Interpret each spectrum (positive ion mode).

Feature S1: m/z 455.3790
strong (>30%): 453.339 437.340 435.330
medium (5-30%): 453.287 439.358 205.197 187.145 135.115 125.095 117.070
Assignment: Small ions: 117.070 C9H9+. No formula scored well. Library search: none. RT = 7.6 min

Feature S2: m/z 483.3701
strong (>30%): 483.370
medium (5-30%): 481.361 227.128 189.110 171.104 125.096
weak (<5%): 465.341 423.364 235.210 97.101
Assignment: Ion formula probably C28H51O6+. A better scan would help confirm this. RT = 7.6 min

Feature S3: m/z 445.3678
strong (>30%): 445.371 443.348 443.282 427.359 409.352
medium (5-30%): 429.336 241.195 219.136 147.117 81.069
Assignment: Small ions: 147.117 C11H15+. No formula scored well. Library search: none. RT = 7.6 min

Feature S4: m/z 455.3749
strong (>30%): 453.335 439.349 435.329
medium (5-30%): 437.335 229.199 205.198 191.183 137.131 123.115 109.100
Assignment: No formula scored well. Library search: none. RT = 7.6 min

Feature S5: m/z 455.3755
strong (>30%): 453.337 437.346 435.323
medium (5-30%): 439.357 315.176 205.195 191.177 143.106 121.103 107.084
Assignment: No formula scored well. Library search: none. RT = 7.6 min

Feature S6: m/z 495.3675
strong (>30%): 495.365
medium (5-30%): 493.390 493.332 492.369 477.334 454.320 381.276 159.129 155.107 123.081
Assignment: Ion formula probably C27H52NaO6+. Another ion of the same compound would help confirm this. RT = 7.7 min

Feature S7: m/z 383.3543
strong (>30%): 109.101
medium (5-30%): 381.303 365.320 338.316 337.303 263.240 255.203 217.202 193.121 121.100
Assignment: Small ions: 109.101 C8H13+. No formula scored well. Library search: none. RT = 7.7 min

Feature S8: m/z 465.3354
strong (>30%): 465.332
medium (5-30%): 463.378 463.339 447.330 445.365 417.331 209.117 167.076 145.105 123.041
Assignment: Ion formula probably C29H46NaO3+. Another ion of the same compound would help confirm this. RT = 7.7 min

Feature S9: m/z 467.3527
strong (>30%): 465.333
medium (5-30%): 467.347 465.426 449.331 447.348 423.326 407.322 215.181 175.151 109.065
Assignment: Ion formula probably C31H47O3+. A better scan would help confirm this. RT = 7.7 min

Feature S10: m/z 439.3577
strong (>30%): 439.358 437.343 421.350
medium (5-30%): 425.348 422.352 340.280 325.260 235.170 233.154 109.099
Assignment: Ion formula probably C30H47O2+. RT = 7.7 min

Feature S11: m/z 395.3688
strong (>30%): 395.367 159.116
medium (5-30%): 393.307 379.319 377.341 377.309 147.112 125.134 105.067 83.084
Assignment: Ion formula probably C29H47+. A better scan would help confirm this. RT = 7.7 min

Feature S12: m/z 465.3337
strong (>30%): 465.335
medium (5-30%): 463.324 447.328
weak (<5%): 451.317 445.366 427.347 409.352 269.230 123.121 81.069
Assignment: The ion is C29H46NaO3+. Another ion of the same compound would help confirm this. RT = 7.7 min

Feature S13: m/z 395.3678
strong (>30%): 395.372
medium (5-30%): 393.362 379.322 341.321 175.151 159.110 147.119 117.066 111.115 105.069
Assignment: Small ions: 105.069 C8H9+. No formula scored well. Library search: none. RT = 7.7 min

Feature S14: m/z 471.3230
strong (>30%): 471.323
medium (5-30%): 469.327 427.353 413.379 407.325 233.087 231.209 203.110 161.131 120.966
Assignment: No formula scored well. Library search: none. RT = 7.8 min

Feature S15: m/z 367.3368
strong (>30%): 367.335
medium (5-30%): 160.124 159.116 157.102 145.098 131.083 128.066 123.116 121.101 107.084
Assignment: Ion formula probably C27H43+. RT = 7.8 min
